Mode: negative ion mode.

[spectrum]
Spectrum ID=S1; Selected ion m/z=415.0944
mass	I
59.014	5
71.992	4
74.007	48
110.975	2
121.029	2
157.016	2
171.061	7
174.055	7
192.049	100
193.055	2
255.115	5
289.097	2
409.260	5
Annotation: Small ions: 59.014 C2H3O2-. Tentative formulas, best first: C18H18F3N2O4S- (94% of fragment height). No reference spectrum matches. Retention 2.2 min.

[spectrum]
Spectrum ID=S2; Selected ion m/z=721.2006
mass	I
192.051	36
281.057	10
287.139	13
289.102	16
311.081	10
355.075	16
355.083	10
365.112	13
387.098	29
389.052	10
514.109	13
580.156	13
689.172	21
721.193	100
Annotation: Tentative composition C30H34BrN12O5-. A better scan would help confirm this. Retention 2.2 min.
Peak assignments: 689.172 C29H30BrN12O4- (loss of CH4O); 721.193 C30H34BrN12O5- precursor
Candidates for C30H35BrN12O5 [M-H]-, with the chance of each: Brostallicin, C=C(Br)C(=O)Nc1cc(C(=O)Nc2cc(C(=O)Nc3cc(C(=O)Nc4cc(C(=O)NCCNC(=N)N)n(C)c4)n(C)c3)n(C)c2)n(C)c1: 0.13; other: 0.87

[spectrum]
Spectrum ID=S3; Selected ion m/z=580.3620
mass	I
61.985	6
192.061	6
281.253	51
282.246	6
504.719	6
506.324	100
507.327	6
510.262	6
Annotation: A weak lead: LPC 18:1, C26H52NO7P, [M+CH3COO]-. A better scan would help confirm this. Retention 2.2 min.
Peak assignments: 282.246 C17H32NO2-; 506.324 C25H49NO7P- (loss of C3H6O2)

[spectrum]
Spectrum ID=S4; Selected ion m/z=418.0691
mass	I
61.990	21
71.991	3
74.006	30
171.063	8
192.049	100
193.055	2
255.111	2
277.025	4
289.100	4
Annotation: Tentative formulas, best first: C16H15F3N3O5S- (100% of fragment height). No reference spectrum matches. Retention 2.2 min.

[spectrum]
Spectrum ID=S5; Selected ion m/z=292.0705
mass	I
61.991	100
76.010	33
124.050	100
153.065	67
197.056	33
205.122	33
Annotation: Tentative composition C10H15ClN3O5-. This ion alone may not settle the call. The spectrum may be mixed. Retention 2.3 min.
Peak assignments: 197.056 C8H9N2O4- (loss of C2H6ClNO)

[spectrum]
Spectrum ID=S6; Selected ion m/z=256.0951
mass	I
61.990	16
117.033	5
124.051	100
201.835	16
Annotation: Tentative composition C10H14N3O5-. Retention 2.3 min.
Peak assignments: 124.051 C5H6N3O-

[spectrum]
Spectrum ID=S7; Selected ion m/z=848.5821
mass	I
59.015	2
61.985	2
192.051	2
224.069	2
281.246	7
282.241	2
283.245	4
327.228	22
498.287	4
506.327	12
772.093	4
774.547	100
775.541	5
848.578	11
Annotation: Tentative composition C48H83NO9P-. Retention 2.3 min.
Peak assignments: 327.228 C15H36O5P-; 506.327 C25H49NO7P-; 848.578 C48H83NO9P- precursor

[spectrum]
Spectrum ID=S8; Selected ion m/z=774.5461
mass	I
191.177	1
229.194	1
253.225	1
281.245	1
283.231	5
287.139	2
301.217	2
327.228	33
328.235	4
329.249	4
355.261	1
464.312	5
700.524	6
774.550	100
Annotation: Ion C45H77NO7P-, likely [M-H]- of C45H78NO7P; structure open. Retention 2.3 min.
Peak assignments: 301.217 C20H29O2-; 327.228 C15H36O5P-; 329.249 C22H33O2-; 464.312 C23H47NO6P-; 774.550 C45H77NO7P- precursor

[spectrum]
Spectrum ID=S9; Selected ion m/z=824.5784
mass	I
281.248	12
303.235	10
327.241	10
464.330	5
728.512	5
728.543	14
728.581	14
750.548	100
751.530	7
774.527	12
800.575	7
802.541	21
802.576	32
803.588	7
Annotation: Composition C46H83NO9P-; not identified further. A better scan would help confirm this. Retention 2.3 min.

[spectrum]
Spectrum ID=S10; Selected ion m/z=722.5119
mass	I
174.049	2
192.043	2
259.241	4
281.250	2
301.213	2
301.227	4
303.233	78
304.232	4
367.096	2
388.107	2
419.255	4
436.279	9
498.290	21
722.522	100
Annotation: No formula scored well. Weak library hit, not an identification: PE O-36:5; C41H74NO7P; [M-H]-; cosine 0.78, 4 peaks. Retention 2.3 min.

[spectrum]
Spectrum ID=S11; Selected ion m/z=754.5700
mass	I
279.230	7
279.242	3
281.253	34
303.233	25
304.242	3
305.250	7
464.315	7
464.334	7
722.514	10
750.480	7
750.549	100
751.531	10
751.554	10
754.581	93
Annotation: Tentative composition C43H79NO7P-. What was isolated is the M+2 isotope of that ion. Retention 2.3 min.

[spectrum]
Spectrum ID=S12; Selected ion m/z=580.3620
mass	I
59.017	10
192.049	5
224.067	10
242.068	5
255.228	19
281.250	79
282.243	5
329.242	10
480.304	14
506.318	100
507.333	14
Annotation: Composition C28H55NO9P-; not identified further. A better scan would help confirm this. Much of the strong signal is not assigned to this ion. Retention 2.3 min.

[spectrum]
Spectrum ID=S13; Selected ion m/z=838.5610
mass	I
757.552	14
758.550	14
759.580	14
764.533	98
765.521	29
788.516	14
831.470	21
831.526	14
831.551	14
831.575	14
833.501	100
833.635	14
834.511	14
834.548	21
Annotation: Composition C44H82NNaO10P-; not identified further. This ion alone may not settle the call. Retention 2.3 min.

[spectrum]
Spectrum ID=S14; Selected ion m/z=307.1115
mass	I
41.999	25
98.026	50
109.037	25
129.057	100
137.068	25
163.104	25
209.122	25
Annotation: [M-H]- of C15H20N2O3S; best candidate, uncertain: benzylpenilloic acid, CC1(C)SC(CNC(=O)Cc2ccccc2)NC1C(=O)O. A better scan would help confirm this. Retention 2.4 min.
Peak assignments: 41.999 CNO-; 129.057 C6H9O3-
Candidates for C15H20N2O3S [M-H]-, with the chance of each: benzylpenilloic acid, CC1(C)SC(CNC(=O)Cc2ccccc2)NC1C(=O)O: 0.55; other: 0.45

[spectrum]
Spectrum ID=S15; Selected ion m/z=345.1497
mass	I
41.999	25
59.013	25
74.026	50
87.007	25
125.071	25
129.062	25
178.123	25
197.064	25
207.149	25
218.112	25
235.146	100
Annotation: Small ions: 74.026 C2H4NO2-, 59.013 C2H3O2-. Tentative formulas, best first: C15H25N2O5S- (92% of fragment height). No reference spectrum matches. Retention 2.4 min.

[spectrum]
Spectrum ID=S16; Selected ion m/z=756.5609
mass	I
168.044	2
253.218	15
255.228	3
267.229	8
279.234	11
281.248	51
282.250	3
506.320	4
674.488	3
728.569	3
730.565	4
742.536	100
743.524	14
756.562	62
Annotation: Tentative composition C42H79NO8P-. This ion alone may not settle the call. Retention 2.4 min.
Peak assignments: 253.218 C16H29O2-; 279.234 C18H31O2-; 281.248 C18H33O2-; 506.320 C25H49NO7P-; 742.536 C41H77NO8P- (loss of CH2); 756.562 C42H79NO8P- precursor

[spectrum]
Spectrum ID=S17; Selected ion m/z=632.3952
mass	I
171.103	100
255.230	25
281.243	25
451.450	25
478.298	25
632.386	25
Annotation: Tentative composition C32H59NO9P-. Retention 2.4 min.
Peak assignments: 171.103 C9H15O3-; 451.450 C30H59O2-; 632.386 C32H59NO9P- precursor

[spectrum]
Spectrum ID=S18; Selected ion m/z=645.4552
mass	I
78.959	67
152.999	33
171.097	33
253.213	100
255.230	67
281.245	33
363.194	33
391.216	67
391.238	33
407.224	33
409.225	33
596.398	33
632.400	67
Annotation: Tentative composition C35H66O8P-. Much of the strong signal is not assigned to this ion. Retention 2.4 min.

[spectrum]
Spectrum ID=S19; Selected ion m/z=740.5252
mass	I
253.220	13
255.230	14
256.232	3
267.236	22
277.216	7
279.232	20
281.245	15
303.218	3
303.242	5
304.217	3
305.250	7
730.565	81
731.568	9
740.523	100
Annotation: Tentative composition C41H75NO8P-. Much of the strong signal is not assigned to this ion. Retention 2.4 min.

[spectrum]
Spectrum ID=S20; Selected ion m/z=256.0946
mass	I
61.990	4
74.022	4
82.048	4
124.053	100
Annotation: Ion C10H14N3O5-, likely [M-H]- of C10H15N3O5; structure open. A better scan would help confirm this. Retention 2.4 min.

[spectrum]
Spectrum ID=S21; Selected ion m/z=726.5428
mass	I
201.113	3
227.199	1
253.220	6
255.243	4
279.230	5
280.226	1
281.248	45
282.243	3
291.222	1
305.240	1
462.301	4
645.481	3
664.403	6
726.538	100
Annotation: Ion C41H77NO7P-, likely [M-H]- of C41H78NO7P; structure open. Class: Glycerophospholipids. Retention 2.4 min.
Peak assignments: 201.113 C10H17O4-; 281.248 C18H33O2-; 282.243 C17H32NO2-; 462.301 C23H45NO6P-; 645.481 C36H70O7P- (loss of C5H7N); 726.538 C41H77NO7P- precursor

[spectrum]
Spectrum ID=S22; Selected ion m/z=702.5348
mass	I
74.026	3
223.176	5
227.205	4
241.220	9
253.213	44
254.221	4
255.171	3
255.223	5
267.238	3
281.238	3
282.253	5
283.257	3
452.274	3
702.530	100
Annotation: Composition C39H75NO7P-; not identified further. What was isolated is the M+2 isotope of that ion. Retention 2.4 min.

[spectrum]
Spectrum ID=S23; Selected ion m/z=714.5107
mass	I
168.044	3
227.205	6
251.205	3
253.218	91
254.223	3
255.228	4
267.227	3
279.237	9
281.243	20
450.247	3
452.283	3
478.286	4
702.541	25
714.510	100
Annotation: Ion C39H73NO8P-, likely [M-H]- of C39H74NO8P; structure open. A better scan would help confirm this. Retention 2.4 min.
Peak assignments: 253.218 C16H29O2-; 714.510 C39H73NO8P- precursor

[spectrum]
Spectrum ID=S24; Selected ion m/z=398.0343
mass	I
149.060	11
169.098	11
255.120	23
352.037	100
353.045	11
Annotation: Tentative formulas, best first: C16H15BrF2N3O2- (86% of fragment height). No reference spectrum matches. The spectrum may be mixed. Retention 2.5 min.

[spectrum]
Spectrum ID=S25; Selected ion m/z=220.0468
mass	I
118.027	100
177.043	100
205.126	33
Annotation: Tentative composition C8H6N5O3-. The spectrum may be mixed. Retention 2.5 min.
Peak assignments: 177.043 C7H5N4O2- (loss of HNCO)
Candidates for C8H7N5O3 [M-H]-, with the chance of each: NC(=O)NN=Cc1ccc2no[n+]([O-])c2c1: 0.09; (1,4-dioxido-1,2,4-benzotriazine-1,4-diium-3-yl)urea, NC(=O)Nc1n[n+]([O-])c2ccccc2[n+]1[O-] (in silico): 0.04; other: 0.87

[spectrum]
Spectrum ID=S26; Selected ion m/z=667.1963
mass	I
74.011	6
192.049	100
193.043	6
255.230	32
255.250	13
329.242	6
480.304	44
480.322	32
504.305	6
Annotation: Composition C32H35N4O8S2-; not identified further. A better scan would help confirm this. The spectrum may be mixed. Retention 2.5 min.

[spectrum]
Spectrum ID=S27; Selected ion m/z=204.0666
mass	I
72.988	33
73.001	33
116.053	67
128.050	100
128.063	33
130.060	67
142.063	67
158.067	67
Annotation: Composition C11H10NO3-; not identified further. Much of the strong signal is not assigned to this ion. Retention 2.5 min.

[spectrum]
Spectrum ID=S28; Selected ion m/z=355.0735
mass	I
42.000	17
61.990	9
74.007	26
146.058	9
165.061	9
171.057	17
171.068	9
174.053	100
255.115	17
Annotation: Likely Penicillin G, CC1(C)SC2C(NC(=O)Cc3ccccc3)C(=O)N2C1C(=O)O or a close isomer (C16H18N2O4S, [M+Na-2H]-). This ion alone may not settle the call. Retention 2.5 min.
Peak assignments: 42.000 CNO-; 74.007 C2H4NS-; 146.058 C7H9NNaO-; 174.053 C8H9NNaO2-; 255.115 C15H15N2O2- (loss of CHNaO2S)

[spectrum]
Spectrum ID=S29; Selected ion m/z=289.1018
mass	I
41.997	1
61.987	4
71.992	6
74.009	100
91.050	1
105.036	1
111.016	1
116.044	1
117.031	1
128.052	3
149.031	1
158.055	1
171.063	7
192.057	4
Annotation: Ion C15H17N2O2S-, likely [M-H]- of C15H18N2O2S; structure open. Much of the strong signal is not assigned to this ion. Retention 2.5 min.

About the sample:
Source: Homo sapiens
Mass spectrometer: ABI Sciex 6600 TripleTOF
Material: Cultured cells
Strain: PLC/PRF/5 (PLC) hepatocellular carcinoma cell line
Genotype: circLARP2 knockout
Sample: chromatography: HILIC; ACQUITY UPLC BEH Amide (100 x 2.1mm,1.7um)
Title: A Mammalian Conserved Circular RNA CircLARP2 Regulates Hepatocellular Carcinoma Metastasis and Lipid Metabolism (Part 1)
